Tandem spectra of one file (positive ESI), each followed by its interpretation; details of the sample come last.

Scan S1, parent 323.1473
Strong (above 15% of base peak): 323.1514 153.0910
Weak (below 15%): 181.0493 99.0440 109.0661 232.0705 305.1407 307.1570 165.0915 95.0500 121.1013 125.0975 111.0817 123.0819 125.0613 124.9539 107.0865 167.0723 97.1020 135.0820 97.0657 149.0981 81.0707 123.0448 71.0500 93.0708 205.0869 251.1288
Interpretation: By mass alone: 123.0448 C7H7O2+, 121.1013 C9H13+, 111.0817 C7H11O+, 109.0661 C7H9O+, 107.0865 C8H11+, 97.1020 C7H13+, 97.0657 C6H9O+, 95.0500 C6H7O+, 93.0708 C7H9+, 81.0707 C6H9+, 71.0500 C4H7O+. Retention 2.2 min.

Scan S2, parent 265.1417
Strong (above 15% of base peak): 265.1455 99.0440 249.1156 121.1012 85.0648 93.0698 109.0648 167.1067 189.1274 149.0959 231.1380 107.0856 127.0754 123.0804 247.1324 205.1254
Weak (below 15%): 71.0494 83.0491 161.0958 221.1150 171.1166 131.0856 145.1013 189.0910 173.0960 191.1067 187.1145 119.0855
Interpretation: Precursor loses H2O to 247.1324, C6H10O4 to 119.0855. By mass alone: 171.1166 C13H15+, 145.1013 C11H13+, 131.0856 C10H11+, 121.1012 C9H13+, 119.0855 C9H11+, 107.0856 C8H11+, 93.0698 C7H9+. Retention 2.4 min.

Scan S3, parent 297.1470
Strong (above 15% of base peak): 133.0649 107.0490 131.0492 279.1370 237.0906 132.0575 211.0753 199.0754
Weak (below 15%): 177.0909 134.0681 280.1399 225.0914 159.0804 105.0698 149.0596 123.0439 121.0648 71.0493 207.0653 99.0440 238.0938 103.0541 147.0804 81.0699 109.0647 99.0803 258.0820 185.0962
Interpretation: Composition C19H21O3+; not identified further. A better scan would help confirm this. Retention 2.5 min.
Candidates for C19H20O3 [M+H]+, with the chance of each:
- 0.07 acerogenin C, O=C1CCCCc2ccc(O)c(c2)Oc2ccc(cc2)CC1
- 0.05 Acerogenin L, O=C1CCCCc2ccc(cc2)Oc2cc(ccc2O)CC1
- 0.88 not listed
Assigned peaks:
- 71.0493 C4H7O+
- 81.0699 C6H9+
- 99.0440 C5H7O2+ loss of C14H14O
- 99.0803 C6H11O+ loss of C13H10O2
- 103.0541 C8H7+ loss of C11H14O3
- 105.0698 C8H9+ loss of C11H12O3
- 107.0490 C7H7O+ loss of C12H14O2
- 109.0647 C7H9O+ loss of C12H12O2
- 121.0648 C8H9O+ loss of C11H12O2
- 123.0439 C7H7O2+ loss of C12H14O
- 131.0492 C9H7O+ loss of C10H14O2
- 133.0649 C9H9O+ loss of C10H12O2
- 147.0804 C10H11O+ loss of C9H10O2
- 149.0596 C9H9O2+ loss of C10H12O
- 159.0804 C11H11O+ loss of C8H10O2
- 177.0909 C11H13O2+ loss of C8H8O
- 185.0962 C13H13O+ loss of C6H8O2
- 199.0754 C13H11O2+ loss of C6H10O
- 211.0753 C14H11O2+ loss of C5H10O
- 225.0914 C15H13O2+ loss of C4H8O
- 237.0906 C16H13O2+ loss of C3H8O
- 279.1370 C19H19O2+ loss of H2O

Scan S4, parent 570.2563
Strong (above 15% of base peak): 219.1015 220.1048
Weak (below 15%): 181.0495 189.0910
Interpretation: [M+NH4]+ of C27H36O12; a weak lead is 5'-Methoxyisolariciresinol 3alpha-O-beta-glucopyranoside, COc1cc2c(cc1O)C(c1cc(OC)c(O)c(OC)c1)C(COC1OC(CO)C(O)C(O)C1O)C(CO)C2 or something close to it. Likely class: Lignan glycosides. Retention 2.3 min.
Candidates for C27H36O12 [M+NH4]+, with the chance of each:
- 0.18 5'-Methoxyisolariciresinol 3alpha-O-beta-glucopyranoside, COc1cc2c(cc1O)C(c1cc(OC)c(O)c(OC)c1)C(COC1OC(CO)C(O)C(O)C1O)C(CO)C2
- 0.13 Lyoniside, COc1cc(C2c3c(cc(OC)c(O)c3OC)CC(CO)C2COC2OCC(O)C(O)C2O)cc(OC)c1O
- 0.69 not listed
Assigned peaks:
- 181.0495 C9H9O4+
- 189.0910 C12H13O2+
- 219.1015 C13H15O3+

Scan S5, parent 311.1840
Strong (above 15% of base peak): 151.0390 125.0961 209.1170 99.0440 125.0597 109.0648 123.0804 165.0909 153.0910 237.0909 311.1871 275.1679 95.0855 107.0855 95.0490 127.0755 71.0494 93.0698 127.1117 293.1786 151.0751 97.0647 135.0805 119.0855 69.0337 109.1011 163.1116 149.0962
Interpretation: Tentative composition C20H24NO2+. The selected precursor is its M+1 isotope peak. Retention 2.6 min.

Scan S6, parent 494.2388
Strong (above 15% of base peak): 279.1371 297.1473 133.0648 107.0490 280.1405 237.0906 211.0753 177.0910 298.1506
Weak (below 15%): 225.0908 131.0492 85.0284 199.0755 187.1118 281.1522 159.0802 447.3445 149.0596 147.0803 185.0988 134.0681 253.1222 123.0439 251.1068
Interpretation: C25H36NO9+; most likely C25H32O9 as [M+NH4]+. No structure assigned. Retention 2.5 min.
Assigned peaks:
- 85.0284 C4H5O2+
- 107.0490 C7H7O+
- 123.0439 C7H7O2+
- 131.0492 C9H7O+
- 133.0648 C9H9O+
- 147.0803 C10H11O+
- 149.0596 C9H9O2+
- 159.0802 C11H11O+
- 177.0910 C11H13O2+
- 187.1118 C13H15O+
- 199.0755 C13H11O2+
- 211.0753 C14H11O2+
- 225.0908 C15H13O2+
- 237.0906 C16H13O2+
- 251.1068 C17H15O2+
- 253.1222 C17H17O2+
- 281.1522 C19H21O2+
- 297.1473 C19H21O3+ loss of C6H15NO6

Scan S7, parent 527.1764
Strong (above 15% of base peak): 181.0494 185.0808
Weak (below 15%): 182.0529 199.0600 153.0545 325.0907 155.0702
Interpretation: [M+H]+ of C24H30O13; a weak lead is COc1cc(C(=O)OCC2OC(Oc3cc(OC)c(OC)c(OC)c3)C(O)C(O)C2O)cc(OC)c1O or something close to it. Likely class: Tannins. Retention 2.6 min.
Candidates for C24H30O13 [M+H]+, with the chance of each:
- 0.12 COc1cc(C(=O)OCC2OC(Oc3cc(OC)c(OC)c(OC)c3)C(O)C(O)C2O)cc(OC)c1O
- 0.04 COc1cc(OC)c(OC2OC(COC(=O)c3cc(OC)c(O)c(OC)c3)C(O)C(O)C2O)c(OC)c1 (in silico)
- 0.84 not listed
Assigned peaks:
- 153.0545 C8H9O3+
- 155.0702 C8H11O3+
- 181.0494 C9H9O4+
- 185.0808 C9H13O4+
- 199.0600 C9H11O5+
- 325.0907 C15H17O8+

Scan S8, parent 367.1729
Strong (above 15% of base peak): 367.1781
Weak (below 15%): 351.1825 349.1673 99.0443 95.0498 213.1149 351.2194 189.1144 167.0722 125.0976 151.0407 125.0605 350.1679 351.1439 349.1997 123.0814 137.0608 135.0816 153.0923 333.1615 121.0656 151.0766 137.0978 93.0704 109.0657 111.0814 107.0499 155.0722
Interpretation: By mass alone: 153.0923 C9H13O2+, 151.0766 C9H11O2+, 135.0816 C9H11O+, 125.0605 C7H9O2+, 121.0656 C8H9O+, 111.0814 C7H11O+, 109.0657 C7H9O+, 107.0499 C7H7O+, 95.0498 C6H7O+, 93.0704 C7H9+. Retention 2.1 min.

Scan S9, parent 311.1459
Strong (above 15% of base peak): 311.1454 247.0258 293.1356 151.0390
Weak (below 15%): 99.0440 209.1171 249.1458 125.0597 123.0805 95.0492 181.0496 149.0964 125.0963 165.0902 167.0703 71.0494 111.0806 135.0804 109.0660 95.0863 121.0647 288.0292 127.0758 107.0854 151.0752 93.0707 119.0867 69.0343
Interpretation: C14H24NaO6+; most likely C14H24O6 as [M+Na]+. No structure assigned. Retention 2.1 min.
Assigned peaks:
- 69.0343 C4H5O+
- 71.0494 C4H7O+
- 93.0707 C7H9+
- 95.0492 C6H7O+
- 95.0863 C7H11+
- 99.0440 C5H7O2+
- 107.0854 C8H11+
- 109.0660 C7H9O+
- 111.0806 C7H11O+
- 119.0867 C9H11+ loss of C5H13NaO6
- 121.0647 C8H9O+ loss of C6H15NaO5
- 125.0597 C7H9O2+ loss of C7H15NaO4
- 127.0758 C7H11O2+ loss of C7H13NaO4
- 135.0804 C9H11O+ loss of C5H13NaO5
- 149.0964 C10H13O+ loss of C4H11NaO5
- 151.0390 C8H7O3+ loss of C6H17NaO3
- 151.0752 C9H11O2+ loss of C5H13NaO4
- 165.0902 C10H13O2+ loss of C4H11NaO4
- 167.0703 C9H11O3+ loss of C5H13NaO3
- 209.1171 C12H17O3+ loss of C2H7NaO3
- 249.1458 C13H22NaO3+ loss of CH2O3
- 293.1356 C14H22NaO5+ loss of H2O
- 311.1454 precursor

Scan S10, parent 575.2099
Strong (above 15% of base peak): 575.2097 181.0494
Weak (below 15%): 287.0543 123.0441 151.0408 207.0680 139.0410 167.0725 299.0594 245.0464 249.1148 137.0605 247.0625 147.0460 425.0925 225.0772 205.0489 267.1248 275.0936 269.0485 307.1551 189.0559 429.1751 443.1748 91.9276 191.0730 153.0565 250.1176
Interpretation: C27H36NaO12+; most likely C27H36O12 as [M+Na]+. No structure assigned. A better scan would help confirm this. Retention 2.4 min.
Candidates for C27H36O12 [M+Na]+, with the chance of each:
- 0.07 Lyoniside, COc1cc(C2c3c(cc(OC)c(O)c3OC)CC(CO)C2COC2OCC(O)C(O)C2O)cc(OC)c1O
- 0.03 COc1cc(C2c3c(cc(OC)c(O)c3OC)CC(CO)C2COC2OC(CO)C(O)C(O)C2O)ccc1O
- 0.90 not listed
Assigned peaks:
- 123.0441 C7H7O2+
- 137.0605 C8H9O2+
- 181.0494 C9H9O4+
- 189.0559 C11H9O3+
- 205.0489 C11H9O4+
- 225.0772 C11H13O5+
- 245.0464 C13H9O5+
- 267.1248 C14H19O5+
- 275.0936 C15H15O5+
- 307.1551 C17H23O5+
- 575.2097 precursor

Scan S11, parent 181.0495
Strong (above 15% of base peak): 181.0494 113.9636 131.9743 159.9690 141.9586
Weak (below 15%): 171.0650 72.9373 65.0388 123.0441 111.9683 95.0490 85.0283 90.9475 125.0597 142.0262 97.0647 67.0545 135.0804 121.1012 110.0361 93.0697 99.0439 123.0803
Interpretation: Composition C9H9O4+; not identified further. May be an in-source fragment. Some main peaks are unassigned, so the spectrum may be mixed. Retention 2.3 min.

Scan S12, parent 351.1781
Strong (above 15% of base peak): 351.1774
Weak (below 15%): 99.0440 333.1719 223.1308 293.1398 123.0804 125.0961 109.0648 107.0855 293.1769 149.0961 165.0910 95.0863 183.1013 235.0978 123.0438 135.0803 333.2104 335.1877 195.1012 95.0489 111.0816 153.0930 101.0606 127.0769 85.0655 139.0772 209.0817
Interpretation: C17H28NaO6+; most likely C17H28O6 as [M+Na]+. No structure assigned. Retention 2.7 min.
Assigned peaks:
- 85.0655 C5H9O+
- 95.0489 C6H7O+
- 95.0863 C7H11+
- 99.0440 C5H7O2+
- 101.0606 C5H9O2+
- 107.0855 C8H11+
- 109.0648 C7H9O+
- 111.0816 C7H11O+
- 123.0438 C7H7O2+
- 135.0803 C9H11O+
- 149.0961 C10H13O+
- 165.0910 C10H13O2+ loss of C7H15NaO4
- 183.1013 C10H15O3+ loss of C7H13NaO3
- 195.1012 C11H15O3+ loss of C6H13NaO3
- 209.0817 C11H13O4+ loss of C6H15NaO2
- 223.1308 C11H20NaO3+ loss of C6H8O3
- 293.1769 C17H25O4+ loss of H3NaO2
- 351.1774 precursor

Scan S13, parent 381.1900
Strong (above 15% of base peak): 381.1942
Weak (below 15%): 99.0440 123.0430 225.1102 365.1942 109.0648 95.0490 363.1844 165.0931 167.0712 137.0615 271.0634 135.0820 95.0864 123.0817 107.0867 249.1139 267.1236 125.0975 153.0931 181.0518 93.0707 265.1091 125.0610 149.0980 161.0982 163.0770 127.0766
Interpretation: By mass alone: 127.0766 C7H11O2+, 125.0610 C7H9O2+, 107.0867 C8H11+, 95.0864 C7H11+, 93.0707 C7H9+. Retention 2.7 min.

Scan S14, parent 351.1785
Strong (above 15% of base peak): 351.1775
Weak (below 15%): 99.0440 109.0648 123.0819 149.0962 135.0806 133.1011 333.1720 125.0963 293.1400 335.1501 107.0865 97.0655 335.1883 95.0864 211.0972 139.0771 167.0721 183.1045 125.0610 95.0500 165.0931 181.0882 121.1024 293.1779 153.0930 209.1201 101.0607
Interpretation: C17H28NaO6+; most likely C17H28O6 as [M+Na]+. No structure assigned. A better scan would help confirm this. Retention 2.6 min.
Assigned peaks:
- 95.0500 C6H7O+
- 95.0864 C7H11+
- 97.0655 C6H9O+
- 99.0440 C5H7O2+
- 101.0607 C5H9O2+
- 107.0865 C8H11+
- 109.0648 C7H9O+
- 121.1024 C9H13+
- 125.0610 C7H9O2+
- 133.1011 C10H13+
- 135.0806 C9H11O+
- 149.0962 C10H13O+
- 211.0972 C11H15O4+ loss of C6H13NaO2
- 351.1775 precursor

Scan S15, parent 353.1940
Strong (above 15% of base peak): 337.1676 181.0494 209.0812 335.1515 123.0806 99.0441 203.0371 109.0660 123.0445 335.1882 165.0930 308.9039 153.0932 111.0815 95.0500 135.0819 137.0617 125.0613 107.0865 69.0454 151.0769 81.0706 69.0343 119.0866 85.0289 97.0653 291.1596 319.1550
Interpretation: By mass alone: 119.0866 C9H11+, 111.0815 C7H11O+, 109.0660 C7H9O+, 107.0865 C8H11+, 95.0500 C6H7O+, 85.0289 C4H5O2+, 81.0706 C6H9+, 69.0454 C3H5N2+, 69.0343 C4H5O+. Retention 2.3 min.

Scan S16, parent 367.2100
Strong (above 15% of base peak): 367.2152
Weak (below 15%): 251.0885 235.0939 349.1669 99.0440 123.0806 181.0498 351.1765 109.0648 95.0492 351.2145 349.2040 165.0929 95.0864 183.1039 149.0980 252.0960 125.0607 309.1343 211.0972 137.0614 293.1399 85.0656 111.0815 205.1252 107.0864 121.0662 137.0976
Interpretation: By mass alone: 125.0607 C7H9O2+, 111.0815 C7H11O+, 107.0864 C8H11+, 95.0864 C7H11+, 85.0656 C5H9O+. Retention 2.4 min.

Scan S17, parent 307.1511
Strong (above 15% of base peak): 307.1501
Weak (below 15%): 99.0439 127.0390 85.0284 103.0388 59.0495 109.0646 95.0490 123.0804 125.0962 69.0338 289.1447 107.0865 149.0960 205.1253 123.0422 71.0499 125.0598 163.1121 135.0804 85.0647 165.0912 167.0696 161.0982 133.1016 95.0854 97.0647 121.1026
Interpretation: C15H24NaO5+; most likely C15H24O5 as [M+Na]+. No structure assigned. Retention 2.6 min.
Assigned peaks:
- 59.0495 C3H7O+
- 69.0338 C4H5O+
- 71.0499 C4H7O+
- 85.0284 C4H5O2+
- 85.0647 C5H9O+
- 95.0490 C6H7O+
- 95.0854 C7H11+
- 97.0647 C6H9O+
- 99.0439 C5H7O2+
- 103.0388 C4H7O3+
- 107.0865 C8H11+
- 109.0646 C7H9O+ loss of C8H15NaO4
- 123.0422 C5H8NaO2+ loss of C10H16O3
- 125.0598 C7H9O2+ loss of C8H15NaO3
- 127.0390 C6H7O3+ loss of C9H17NaO2
- 133.1016 C10H13+ loss of C5H11NaO5
- 135.0804 C9H11O+ loss of C6H13NaO4
- 149.0960 C10H13O+ loss of C5H11NaO4
- 163.1121 C11H15O+ loss of C4H9NaO4
- 165.0912 C10H13O2+ loss of C5H11NaO3
- 167.0696 C9H11O3+ loss of C6H13NaO2
- 307.1501 precursor

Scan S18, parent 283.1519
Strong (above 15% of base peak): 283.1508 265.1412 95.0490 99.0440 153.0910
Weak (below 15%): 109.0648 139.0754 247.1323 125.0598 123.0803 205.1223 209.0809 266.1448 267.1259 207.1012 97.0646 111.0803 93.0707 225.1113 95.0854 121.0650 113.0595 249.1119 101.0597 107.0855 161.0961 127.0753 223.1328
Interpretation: Tentative formulas, best first: C13H24NaO5+ 0.33. Precursor loses H2O to 265.1412, 2 H2O to 247.1323. By mass alone: 107.0855 C8H11+, 95.0854 C7H11+, 93.0707 C7H9+. Retention 2.2 min.

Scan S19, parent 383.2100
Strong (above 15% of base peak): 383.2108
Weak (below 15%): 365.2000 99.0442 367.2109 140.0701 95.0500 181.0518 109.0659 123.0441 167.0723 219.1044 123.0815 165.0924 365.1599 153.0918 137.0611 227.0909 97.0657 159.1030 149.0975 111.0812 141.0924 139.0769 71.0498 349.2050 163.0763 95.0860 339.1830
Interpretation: Precursor loses H2O to 365.2000. By mass alone: 111.0812 C7H11O+, 109.0659 C7H9O+, 97.0657 C6H9O+, 95.0860 C7H11+, 95.0500 C6H7O+, 71.0498 C4H7O+. Retention 2.2 min.

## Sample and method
Source: Homo sapiens
Acquired on: Q Exactive
Study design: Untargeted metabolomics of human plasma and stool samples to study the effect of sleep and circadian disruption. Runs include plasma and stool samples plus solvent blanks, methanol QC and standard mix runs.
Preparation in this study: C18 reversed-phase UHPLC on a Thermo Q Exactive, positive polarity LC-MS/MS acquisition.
Method: C18 RP-UHPLC, positive mode, Q Exactive
Material: feces
Study: ONR HumanStudy
Keywords: Sleep
